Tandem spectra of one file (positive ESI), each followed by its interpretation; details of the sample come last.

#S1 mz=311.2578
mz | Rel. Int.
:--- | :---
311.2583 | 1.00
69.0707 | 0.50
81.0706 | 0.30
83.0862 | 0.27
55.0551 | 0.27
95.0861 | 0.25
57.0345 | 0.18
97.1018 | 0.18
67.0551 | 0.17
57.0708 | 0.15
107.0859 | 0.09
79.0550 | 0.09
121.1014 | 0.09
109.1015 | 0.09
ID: A weak lead: MG 16:1, C19H36O4, [M+H-H2O]+. Collision energy 27.5.
Peak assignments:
- 311.2583 C19H35O3+ precursor
- 121.1014 C9H13+ loss of C10H22O3
- 109.1015 C8H13+
- 107.0859 C8H11+
- 97.1018 C7H13+
- 95.0861 C7H11+
- 83.0862 C6H11+
- 81.0706 C6H9+
- 79.0550 C6H7+
- 69.0707 C5H9+
- 67.0551 C5H7+
- 57.0708 C4H9+
- 57.0345 C3H5O+
- 55.0551 C4H7+

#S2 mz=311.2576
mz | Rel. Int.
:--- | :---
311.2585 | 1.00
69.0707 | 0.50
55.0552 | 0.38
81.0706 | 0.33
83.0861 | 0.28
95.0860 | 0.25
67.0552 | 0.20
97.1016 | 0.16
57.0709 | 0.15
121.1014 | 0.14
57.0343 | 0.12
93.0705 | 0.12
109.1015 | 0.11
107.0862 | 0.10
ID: A weak lead: MG 16:1, C19H36O4, [M+H-H2O]+. Collision energy 27.5.
Peak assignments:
- 311.2585 C19H35O3+ precursor
- 121.1014 C9H13+ loss of C10H22O3
- 109.1015 C8H13+
- 107.0862 C8H11+
- 97.1016 C7H13+
- 95.0860 C7H11+
- 93.0705 C7H9+
- 83.0861 C6H11+
- 81.0706 C6H9+
- 69.0707 C5H9+
- 67.0552 C5H7+
- 57.0709 C4H9+
- 57.0343 C3H5O+
- 55.0552 C4H7+

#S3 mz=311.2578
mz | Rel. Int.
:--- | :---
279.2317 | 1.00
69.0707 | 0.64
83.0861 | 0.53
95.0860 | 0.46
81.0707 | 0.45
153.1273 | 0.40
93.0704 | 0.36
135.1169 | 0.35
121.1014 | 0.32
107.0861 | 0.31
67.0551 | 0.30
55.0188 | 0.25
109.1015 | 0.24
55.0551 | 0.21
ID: Likely the lipid FA 18:2;O methyl ester (C19H34O3, [M+H]+). Collision energy 27.5.
Peak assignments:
- 279.2317 C18H31O2+ loss of CH4O
- 153.1273 C10H17O+ loss of C9H18O2
- 135.1169 C10H15+ loss of C9H20O3
- 121.1014 C9H13+ loss of C10H22O3
- 109.1015 C8H13+
- 107.0861 C8H11+
- 95.0860 C7H11+
- 93.0704 C7H9+
- 83.0861 C6H11+
- 81.0707 C6H9+
- 69.0707 C5H9+
- 67.0551 C5H7+
- 55.0551 C4H7+
- 55.0188 C3H3O+

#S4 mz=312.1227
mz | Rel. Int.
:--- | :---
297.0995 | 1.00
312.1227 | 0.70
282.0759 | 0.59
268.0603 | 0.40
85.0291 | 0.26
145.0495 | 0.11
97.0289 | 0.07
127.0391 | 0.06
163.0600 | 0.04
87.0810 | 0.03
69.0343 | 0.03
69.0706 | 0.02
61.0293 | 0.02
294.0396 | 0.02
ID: C18H18NO4+; most likely C18H17NO4 as [M+H]+. No structure assigned. Collision energy 27.5.
Peak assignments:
- 312.1227 C18H18NO4+ precursor
- 297.0995 C17H15NO4+•
- 282.0759 C16H12NO4+ loss of C2H6
- 268.0603 C15H10NO4+ loss of C3H8
- 145.0495 C6H9O4+ loss of C12H9N
- 127.0391 C6H7O3+ loss of C12H11NO
- 97.0289 C5H5O2+
- 85.0291 C4H5O2+

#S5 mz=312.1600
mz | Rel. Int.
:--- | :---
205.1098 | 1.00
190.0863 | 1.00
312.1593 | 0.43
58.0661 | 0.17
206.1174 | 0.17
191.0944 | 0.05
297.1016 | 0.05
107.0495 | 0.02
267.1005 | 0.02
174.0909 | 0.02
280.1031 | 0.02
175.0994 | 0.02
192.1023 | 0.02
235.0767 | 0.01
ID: C19H22NO3+; most likely C19H21NO3 as [M+H]+. No structure assigned. Collision energy 27.5.
Peak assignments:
- 312.1593 C19H22NO3+ precursor
- 206.1174 C12H16NO2+ loss of C7H6O
- 205.1098 C12H15NO2+•
- 190.0863 C11H12NO2+ loss of C8H10O
- 58.0661 C3H8N+

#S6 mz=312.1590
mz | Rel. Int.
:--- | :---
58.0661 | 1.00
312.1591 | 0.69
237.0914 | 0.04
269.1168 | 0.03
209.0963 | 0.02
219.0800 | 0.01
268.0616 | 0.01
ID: C19H22NO3+; most likely C19H22NO3 as [M]+. No structure assigned. Collision energy 27.5.
Peak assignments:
- 312.1591 C19H22NO3+ precursor
- 237.0914 C16H13O2+ loss of C3H9NO
- 58.0661 C3H8N+
Ranked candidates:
- 0.16 Thebaine, COC1=CC=C2C3Cc4ccc(OC)c5c4C2(CCN3C)C1O5 as [M+H]+
- 0.07 COc1ccc2c(c1O)-c1cc(O)cc3c1C(C2)[N+](C)(C)CC3 as [M]+
- 0.05 Quettamine ion, COc1ccc2c3c1OC(c1ccc(O)cc1)C3[N+](C)(C)CC2 as [M]+
- 0.05 COc1cc2c3c(c1O)-c1cc(O)ccc1CC3[N+](C)(C)CC2 as [M]+
- 0.04 COC1=CC=C2C3Cc4ccc(O)c5c4C2(CCN3C)C(C1)O5 as [M+H]+
- 0.63 other

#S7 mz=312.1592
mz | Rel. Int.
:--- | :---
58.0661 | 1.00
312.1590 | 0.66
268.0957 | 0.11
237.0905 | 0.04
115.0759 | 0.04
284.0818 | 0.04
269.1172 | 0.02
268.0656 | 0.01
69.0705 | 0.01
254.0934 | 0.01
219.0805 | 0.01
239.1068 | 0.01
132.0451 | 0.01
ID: C19H22NO3+; most likely C19H22NO3 as [M]+. No structure assigned. Collision energy 27.5.
Peak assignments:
- 312.1590 C19H22NO3+ precursor
- 58.0661 C3H8N+
Ranked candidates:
- 0.16 Thebaine, COC1=CC=C2C3Cc4ccc(OC)c5c4C2(CCN3C)C1O5 as [M+H]+
- 0.07 COc1ccc2c(c1O)-c1cc(O)cc3c1C(C2)[N+](C)(C)CC3 as [M]+
- 0.05 Quettamine ion, COc1ccc2c3c1OC(c1ccc(O)cc1)C3[N+](C)(C)CC2 as [M]+
- 0.05 COc1cc2c3c(c1O)-c1cc(O)ccc1CC3[N+](C)(C)CC2 as [M]+
- 0.04 COC1=CC=C2C3Cc4ccc(O)c5c4C2(CCN3C)C(C1)O5 as [M+H]+
- 0.63 other

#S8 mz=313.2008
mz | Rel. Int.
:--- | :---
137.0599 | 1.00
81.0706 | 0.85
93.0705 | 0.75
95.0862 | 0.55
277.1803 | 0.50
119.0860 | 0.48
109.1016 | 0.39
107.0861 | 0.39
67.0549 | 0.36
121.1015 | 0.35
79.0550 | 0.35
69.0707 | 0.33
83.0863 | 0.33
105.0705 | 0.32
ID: Best ion formula, uncertain: C17H29O5+. This spectrum alone may not be enough to confirm it. Collision energy 27.5.
Peak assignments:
- 277.1803 C17H25O3+ loss of 2 H2O
- 137.0599 C8H9O2+ loss of C9H20O3
- 121.1015 C9H13+ loss of C8H16O5
- 119.0860 C9H11+ loss of C8H18O5
- 109.1016 C8H13+
- 107.0861 C8H11+
- 105.0705 C8H9+
- 95.0862 C7H11+
- 93.0705 C7H9+
- 83.0863 C6H11+
- 81.0706 C6H9+
- 79.0550 C6H7+
- 69.0707 C5H9+
- 67.0549 C5H7+

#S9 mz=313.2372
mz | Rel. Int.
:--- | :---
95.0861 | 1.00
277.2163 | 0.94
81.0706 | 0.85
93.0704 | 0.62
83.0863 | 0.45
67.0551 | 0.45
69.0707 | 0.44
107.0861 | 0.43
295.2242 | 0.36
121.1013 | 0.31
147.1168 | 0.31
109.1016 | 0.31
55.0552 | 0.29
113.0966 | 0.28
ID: A weak lead: FA 18:1;O3, C18H34O5, [M+H-H2O]+. Collision energy 27.5.
Peak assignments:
- 277.2163 C18H29O2+ loss of 2 H2O
- 147.1168 C11H15+ loss of C7H18O4
- 121.1013 C9H13+ loss of C9H20O4
- 113.0966 C7H13O+
- 109.1016 C8H13+
- 107.0861 C8H11+
- 95.0861 C7H11+
- 93.0704 C7H9+
- 83.0863 C6H11+
- 81.0706 C6H9+
- 69.0707 C5H9+
- 67.0551 C5H7+
- 55.0552 C4H7+

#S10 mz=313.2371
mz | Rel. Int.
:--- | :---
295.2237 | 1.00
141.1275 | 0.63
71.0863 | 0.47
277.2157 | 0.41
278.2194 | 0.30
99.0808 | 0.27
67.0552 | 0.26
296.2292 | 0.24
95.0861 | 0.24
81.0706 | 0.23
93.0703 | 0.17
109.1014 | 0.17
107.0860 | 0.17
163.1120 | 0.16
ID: Ion formula C18H33O4+; adduct and structure open. Collision energy 27.5.
Peak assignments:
- 277.2157 C18H29O2+ loss of 2 H2O
- 163.1120 C11H15O+ loss of C7H18O3
- 141.1275 C9H17O+ loss of C9H16O3
- 109.1014 C8H13+
- 107.0860 C8H11+
- 99.0808 C6H11O+
- 95.0861 C7H11+
- 93.0703 C7H9+
- 81.0706 C6H9+
- 71.0863 C5H11+
- 67.0552 C5H7+

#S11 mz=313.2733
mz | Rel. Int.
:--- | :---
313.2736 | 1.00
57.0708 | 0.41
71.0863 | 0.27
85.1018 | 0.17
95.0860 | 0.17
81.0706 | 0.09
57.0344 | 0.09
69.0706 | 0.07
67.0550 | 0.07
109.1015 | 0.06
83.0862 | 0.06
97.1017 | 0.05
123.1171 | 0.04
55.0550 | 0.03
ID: Likely the lipid MG 16:0 (C19H38O4, [M+H-H2O]+). Collision energy 27.5.
Peak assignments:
- 313.2736 C19H37O3+ precursor
- 123.1171 C9H15+ loss of C10H22O3
- 109.1015 C8H13+
- 97.1017 C7H13+
- 95.0860 C7H11+
- 85.1018 C6H13+
- 83.0862 C6H11+
- 81.0706 C6H9+
- 71.0863 C5H11+
- 69.0706 C5H9+
- 67.0550 C5H7+
- 57.0708 C4H9+
- 57.0344 C3H5O+
- 55.0550 C4H7+

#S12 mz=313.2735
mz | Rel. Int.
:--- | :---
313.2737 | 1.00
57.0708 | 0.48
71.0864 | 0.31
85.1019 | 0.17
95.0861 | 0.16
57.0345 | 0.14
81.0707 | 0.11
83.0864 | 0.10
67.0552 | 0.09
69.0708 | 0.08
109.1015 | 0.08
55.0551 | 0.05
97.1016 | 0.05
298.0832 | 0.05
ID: Likely the lipid MG 16:0 (C19H38O4, [M+H-H2O]+). Collision energy 27.5.
Peak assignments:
- 313.2737 C19H37O3+ precursor
- 109.1015 C8H13+
- 97.1016 C7H13+
- 95.0861 C7H11+
- 85.1019 C6H13+
- 83.0864 C6H11+
- 81.0707 C6H9+
- 71.0864 C5H11+
- 69.0708 C5H9+
- 67.0552 C5H7+
- 57.0708 C4H9+
- 57.0345 C3H5O+
- 55.0551 C4H7+

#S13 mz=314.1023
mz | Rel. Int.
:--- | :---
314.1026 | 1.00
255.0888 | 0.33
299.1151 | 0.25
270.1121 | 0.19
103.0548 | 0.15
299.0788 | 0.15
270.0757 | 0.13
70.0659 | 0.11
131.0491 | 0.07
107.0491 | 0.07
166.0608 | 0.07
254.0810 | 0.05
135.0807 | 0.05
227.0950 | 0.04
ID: C17H16NO5+; most likely C17H15NO5 as [M+H]+. No structure assigned. Collision energy 27.5.
Peak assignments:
- 314.1026 C17H16NO5+ precursor
- 299.0788 C16H13NO5+•
- 270.1121 C16H16NO3+ loss of CO2
- 270.0757 C15H12NO4+ loss of C2H4O
- 255.0888 C15H13NO3+•
- 254.0810 C15H12NO3+ loss of C2H4O2
- 227.0950 C14H13NO2+•
- 135.0807 C9H11O+ loss of C8H5NO4
- 131.0491 C9H7O+ loss of C8H9NO4
- 107.0491 C7H7O+
- 103.0548 C8H7+
- 70.0659 C4H8N+

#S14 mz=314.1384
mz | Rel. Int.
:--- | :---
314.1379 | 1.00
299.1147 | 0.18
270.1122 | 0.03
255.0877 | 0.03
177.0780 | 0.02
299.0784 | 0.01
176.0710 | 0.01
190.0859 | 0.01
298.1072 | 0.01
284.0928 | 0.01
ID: [M+H]+ of C18H19NO4; a weak lead is COc1ccc(CC2=NCCc3cc(OC)c(O)cc32)cc1O or something close to it. Collision energy 27.5.
Peak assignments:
- 314.1379 C18H20NO4+ precursor
- 299.1147 C17H17NO4+•
- 298.1072 C17H16NO4+ loss of CH4
- 270.1122 C16H16NO3+ loss of C2H4O
- 190.0859 C11H12NO2+ loss of C7H8O2
- 177.0780 C10H11NO2+•
- 176.0710 C10H10NO2+ loss of C8H10O2
Ranked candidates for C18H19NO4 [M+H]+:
- 0.21 COc1ccc(CC2=NCCc3cc(OC)c(O)cc32)cc1O
- 0.08 COc1ccc(CC2=NCCc3cc(O)c(OC)cc32)cc1O
- 0.04 COc1cc(CC2=NCCc3cc(OC)c(O)cc32)ccc1O
- 0.67 other

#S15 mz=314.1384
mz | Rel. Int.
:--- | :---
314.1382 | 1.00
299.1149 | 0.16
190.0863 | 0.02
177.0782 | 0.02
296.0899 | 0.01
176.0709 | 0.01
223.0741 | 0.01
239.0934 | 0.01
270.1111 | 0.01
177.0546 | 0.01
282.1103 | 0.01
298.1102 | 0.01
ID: [M+H]+ of C18H19NO4; a weak lead is COc1ccc(CC2=NCCc3cc(OC)c(O)cc32)cc1O or something close to it. Collision energy 27.5.
Peak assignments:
- 314.1382 C18H20NO4+ precursor
- 299.1149 C17H17NO4+•
- 190.0863 C11H12NO2+ loss of C7H8O2
- 177.0782 C10H11NO2+•
- 176.0709 C10H10NO2+ loss of C8H10O2
Ranked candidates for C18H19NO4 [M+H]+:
- 0.21 COc1ccc(CC2=NCCc3cc(OC)c(O)cc32)cc1O
- 0.08 COc1ccc(CC2=NCCc3cc(O)c(OC)cc32)cc1O
- 0.04 COc1cc(CC2=NCCc3cc(OC)c(O)cc32)ccc1O
- 0.67 other

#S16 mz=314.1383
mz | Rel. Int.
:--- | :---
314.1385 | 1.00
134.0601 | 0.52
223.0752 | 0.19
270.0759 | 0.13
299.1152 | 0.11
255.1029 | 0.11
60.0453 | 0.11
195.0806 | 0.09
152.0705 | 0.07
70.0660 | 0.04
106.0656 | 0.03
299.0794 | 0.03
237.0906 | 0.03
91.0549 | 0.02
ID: C18H20NO4+; most likely C18H19NO4 as [M+H]+. No structure assigned. Collision energy 27.5.
Peak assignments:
- 314.1385 C18H20NO4+ precursor
- 299.1152 C17H17NO4+•
- 270.0759 C15H12NO4+ loss of C3H8
- 237.0906 C16H13O2+ loss of C2H7NO2
- 223.0752 C15H11O2+ loss of C3H9NO2
- 195.0806 C14H11O+ loss of C4H9NO3
- 152.0705 C8H10NO2+ loss of C10H10O2
- 134.0601 C8H8NO+ loss of C10H12O3
- 106.0656 C7H8N+
- 91.0549 C7H7+
- 70.0660 C4H8N+
- 60.0453 C2H6NO+

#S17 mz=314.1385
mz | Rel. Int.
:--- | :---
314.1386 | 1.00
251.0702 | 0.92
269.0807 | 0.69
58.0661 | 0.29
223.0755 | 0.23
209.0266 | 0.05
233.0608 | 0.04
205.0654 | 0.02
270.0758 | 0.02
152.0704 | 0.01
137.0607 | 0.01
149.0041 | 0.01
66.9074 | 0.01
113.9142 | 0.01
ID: C18H20NO4+; most likely C18H20NO4 as [M]+. No structure assigned. Collision energy 27.5.
Peak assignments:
- 314.1386 C18H20NO4+ precursor
- 269.0807 C16H13O4+ loss of C2H7N
- 251.0702 C16H11O3+ loss of C2H9NO
- 233.0608 C16H9O2+ loss of C2H11NO2
- 223.0755 C15H11O2+ loss of C3H9NO2
- 58.0661 C3H8N+
Ranked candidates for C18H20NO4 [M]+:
- 0.17 C[N+]1(C)CCc2cc(O)c(O)c3c2C1Cc1ccc(O)c(O)c1-3 (in silico)
- 0.83 other

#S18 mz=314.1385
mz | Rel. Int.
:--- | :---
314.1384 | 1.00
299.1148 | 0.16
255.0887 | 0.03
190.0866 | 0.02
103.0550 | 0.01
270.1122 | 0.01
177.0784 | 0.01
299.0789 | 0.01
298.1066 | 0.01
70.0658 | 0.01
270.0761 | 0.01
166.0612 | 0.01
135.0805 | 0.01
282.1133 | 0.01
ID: [M+H]+ of C18H19NO4; a weak lead is COc1ccc(CC2=NCCc3cc(OC)c(O)cc32)cc1O or something close to it. Collision energy 27.5.
Peak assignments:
- 314.1384 C18H20NO4+ precursor
- 299.1148 C17H17NO4+•
- 298.1066 C17H16NO4+ loss of CH4
- 270.1122 C16H16NO3+ loss of C2H4O
- 270.0761 C15H12NO4+ loss of C3H8
- 255.0887 C15H13NO3+•
- 190.0866 C11H12NO2+ loss of C7H8O2
- 103.0550 C8H7+
- 70.0658 C4H8N+
Ranked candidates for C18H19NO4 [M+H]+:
- 0.21 COc1ccc(CC2=NCCc3cc(OC)c(O)cc32)cc1O
- 0.08 COc1ccc(CC2=NCCc3cc(O)c(OC)cc32)cc1O
- 0.04 COc1cc(CC2=NCCc3cc(OC)c(O)cc32)ccc1O
- 0.67 other

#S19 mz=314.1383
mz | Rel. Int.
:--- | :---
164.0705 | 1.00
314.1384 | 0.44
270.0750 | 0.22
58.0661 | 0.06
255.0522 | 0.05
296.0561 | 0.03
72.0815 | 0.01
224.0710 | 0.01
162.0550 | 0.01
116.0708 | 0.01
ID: C18H20NO4+; most likely C18H19NO4 as [M+H]+. No structure assigned. Collision energy 27.5.
Peak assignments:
- 314.1384 C18H20NO4+ precursor
- 164.0705 C9H10NO2+ loss of C9H10O2
- 58.0661 C3H8N+

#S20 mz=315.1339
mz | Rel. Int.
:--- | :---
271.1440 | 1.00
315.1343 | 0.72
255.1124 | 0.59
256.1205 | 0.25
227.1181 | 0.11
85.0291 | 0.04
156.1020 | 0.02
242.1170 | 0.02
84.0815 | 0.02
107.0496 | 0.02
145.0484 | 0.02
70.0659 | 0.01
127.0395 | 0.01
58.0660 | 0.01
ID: [M+H]+ of C17H18N2O4; best candidate, uncertain: DMCM, CCc1c(C(=O)OC)ncc2[nH]c3cc(OC)c(OC)cc3c12. Collision energy 27.5.
Peak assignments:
- 315.1343 C17H19N2O4+ precursor
- 271.1440 C16H19N2O2+ loss of CO2
- 256.1205 C15H16N2O2+•
- 255.1124 C15H15N2O2+ loss of C2H4O2
- 227.1181 C14H15N2O+ loss of C3H4O3
- 85.0291 C4H5O2+
Ranked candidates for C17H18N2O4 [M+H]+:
- 0.50 DMCM, CCc1c(C(=O)OC)ncc2[nH]c3cc(OC)c(OC)cc3c12
- 0.06 CN(C)c1ccc2c(c1)CCCc1cc(OC(=O)O)c(=O)[nH]c1-2
- 0.44 other

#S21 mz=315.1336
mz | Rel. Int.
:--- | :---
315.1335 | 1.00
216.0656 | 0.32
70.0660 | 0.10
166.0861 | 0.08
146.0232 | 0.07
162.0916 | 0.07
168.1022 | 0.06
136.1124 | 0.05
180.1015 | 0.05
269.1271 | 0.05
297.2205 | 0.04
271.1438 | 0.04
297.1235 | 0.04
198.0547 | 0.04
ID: Best ion formula, uncertain: C17H19N2O4+. Collision energy 27.5.
Peak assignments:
- 315.1335 C17H19N2O4+ precursor
- 297.1235 C17H17N2O3+ loss of H2O
- 271.1438 C16H19N2O2+ loss of CO2
- 216.0656 C12H10NO3+ loss of C5H9NO
- 198.0547 C12H8NO2+ loss of C5H11NO2
- 180.1015 C10H14NO2+ loss of C7H5NO2
- 168.1022 C9H14NO2+ loss of C8H5NO2
- 166.0861 C9H12NO2+ loss of C8H7NO2
- 162.0916 C10H12NO+ loss of C7H7NO3
- 136.1124 C9H14N+ loss of C8H5NO4
- 70.0660 C4H8N+

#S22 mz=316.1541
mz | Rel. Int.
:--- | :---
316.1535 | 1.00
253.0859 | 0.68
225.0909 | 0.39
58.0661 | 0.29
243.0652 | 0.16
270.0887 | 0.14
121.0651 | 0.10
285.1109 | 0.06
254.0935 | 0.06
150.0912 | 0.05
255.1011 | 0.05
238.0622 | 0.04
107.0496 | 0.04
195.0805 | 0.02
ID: C18H22NO4+; most likely C18H21NO4 as [M+H]+. No structure assigned. Collision energy 27.5.
Peak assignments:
- 316.1535 C18H22NO4+ precursor
- 270.0887 C16H14O4+•
- 255.1011 C16H15O3+ loss of C2H7NO
- 253.0859 C16H13O3+ loss of C2H9NO
- 243.0652 C14H11O4+ loss of C4H11N
- 225.0909 C15H13O2+ loss of C3H9NO2
- 150.0912 C9H12NO+ loss of C9H10O3
- 121.0651 C8H9O+ loss of C10H13NO3
- 107.0496 C7H7O+
- 58.0661 C3H8N+

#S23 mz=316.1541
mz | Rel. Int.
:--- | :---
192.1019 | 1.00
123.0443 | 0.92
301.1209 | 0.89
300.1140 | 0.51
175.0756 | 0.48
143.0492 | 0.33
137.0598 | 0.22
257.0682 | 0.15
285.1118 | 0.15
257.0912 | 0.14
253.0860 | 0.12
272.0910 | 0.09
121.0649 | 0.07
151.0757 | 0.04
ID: Mass differences fit CH5N to 285.1118. Fragments with one fitting formula: 123.0443 C7H7O2+, 121.0649 C8H9O+. Collision energy 27.5.

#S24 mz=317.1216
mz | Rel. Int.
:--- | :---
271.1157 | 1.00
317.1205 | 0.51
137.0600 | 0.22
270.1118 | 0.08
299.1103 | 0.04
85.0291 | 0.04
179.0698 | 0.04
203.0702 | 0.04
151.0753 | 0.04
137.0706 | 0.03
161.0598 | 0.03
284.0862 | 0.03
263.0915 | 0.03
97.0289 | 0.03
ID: Mass differences fit CH2O2 to 271.1157. Fragments with one fitting formula: 137.0600 C8H9O2+. Ranked ion formulas (unconfirmed): C18H21O3S+ 0.15; C12H22NaO8+ 0.09. Collision energy 27.5.

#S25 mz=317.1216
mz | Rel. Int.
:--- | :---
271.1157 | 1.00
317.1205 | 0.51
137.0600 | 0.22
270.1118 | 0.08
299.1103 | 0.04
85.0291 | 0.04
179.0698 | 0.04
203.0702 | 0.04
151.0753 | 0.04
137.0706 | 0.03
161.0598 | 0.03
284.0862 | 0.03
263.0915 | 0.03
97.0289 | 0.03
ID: Mass differences fit CH2O2 to 271.1157. Fragments with one fitting formula: 137.0600 C8H9O2+. Ranked ion formulas (unconfirmed): C18H21O3S+ 0.15; C12H22NaO8+ 0.09. Collision energy 27.5.

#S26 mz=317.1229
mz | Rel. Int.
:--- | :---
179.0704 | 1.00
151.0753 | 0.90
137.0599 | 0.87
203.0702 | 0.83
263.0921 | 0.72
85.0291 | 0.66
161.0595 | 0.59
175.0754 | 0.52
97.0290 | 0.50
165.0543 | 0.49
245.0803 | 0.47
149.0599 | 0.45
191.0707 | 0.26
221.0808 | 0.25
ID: [M+H]+ of C14H20O8; a weak lead is Hydroxytyrosol 1-O-glucoside, OCC1OC(OCCc2ccc(O)c(O)c2)C(O)C(O)C1O or something close to it. Collision energy 27.5.
Peak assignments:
- 263.0921 C14H15O5+ loss of 3 H2O
- 245.0803 C14H13O4+ loss of H8O4
- 221.0808 C12H13O4+ loss of C2H8O4
- 203.0702 C12H11O3+ loss of C2H10O5
- 191.0707 C11H11O3+ loss of C3H10O5
- 179.0704 C10H11O3+ loss of C4H10O5
- 175.0754 C11H11O2+ loss of C3H10O6
- 165.0543 C9H9O3+ loss of C5H12O5
- 161.0595 C10H9O2+ loss of C4H12O6
- 151.0753 C9H11O2+ loss of C5H10O6
- 149.0599 C9H9O2+ loss of C5H12O6
- 137.0599 C8H9O2+ loss of C6H12O6
- 97.0290 C5H5O2+
- 85.0291 C4H5O2+

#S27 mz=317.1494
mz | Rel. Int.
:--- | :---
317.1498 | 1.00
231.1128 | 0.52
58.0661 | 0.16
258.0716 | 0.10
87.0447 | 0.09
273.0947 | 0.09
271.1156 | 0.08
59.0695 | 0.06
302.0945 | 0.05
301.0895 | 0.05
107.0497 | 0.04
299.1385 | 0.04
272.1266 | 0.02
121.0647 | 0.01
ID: Ranked ion formulas (unconfirmed): C17H21N2O4+ 0.78. If right, neutral C17H20N2O4, [M+H]+. Under C17H21N2O4+: fragment formulas: 299.1385 C17H19N2O3+, 231.1128 C13H15N2O2+, 107.0497 C7H7O+, 87.0447 C4H7O2+, 58.0661 C3H8N+. Collision energy 27.5.

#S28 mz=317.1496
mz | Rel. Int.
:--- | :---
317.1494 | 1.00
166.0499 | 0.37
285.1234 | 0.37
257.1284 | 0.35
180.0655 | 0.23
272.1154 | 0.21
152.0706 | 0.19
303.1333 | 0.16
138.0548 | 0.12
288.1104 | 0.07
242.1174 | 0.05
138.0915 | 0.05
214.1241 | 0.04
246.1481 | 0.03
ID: C17H21N2O4+; most likely C17H20N2O4 as [M+H]+. No structure assigned. Collision energy 27.5.
Peak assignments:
- 317.1494 C17H21N2O4+ precursor
- 303.1333 C16H19N2O4+ loss of CH2
- 288.1104 C15H16N2O4+•
- 285.1234 C16H17N2O3+ loss of CH4O
- 272.1154 C15H16N2O3+•
- 257.1284 C15H17N2O2+ loss of C2H4O2
- 246.1481 C15H20NO2+ loss of C2HNO2
- 242.1174 C15H16NO2+ loss of C2H5NO2
- 180.0655 C9H10NO3+ loss of C8H11NO
- 166.0499 C8H8NO3+ loss of C9H13NO
- 152.0706 C8H10NO2+ loss of C9H11NO2
- 138.0915 C8H12NO+ loss of C9H9NO3
- 138.0548 C7H8NO2+ loss of C10H13NO2

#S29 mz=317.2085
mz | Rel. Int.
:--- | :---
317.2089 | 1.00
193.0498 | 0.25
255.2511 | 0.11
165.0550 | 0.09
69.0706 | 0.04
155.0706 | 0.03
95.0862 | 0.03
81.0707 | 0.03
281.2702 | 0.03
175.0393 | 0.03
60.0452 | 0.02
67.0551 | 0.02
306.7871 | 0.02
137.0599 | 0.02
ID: Fragments with one fitting formula: 155.0706 C8H11O3+, 95.0862 C7H11+. Collision energy 27.5.

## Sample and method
Species named by the depositors: Coptis chinensis
Mass spectrometer: Q Exactive
Data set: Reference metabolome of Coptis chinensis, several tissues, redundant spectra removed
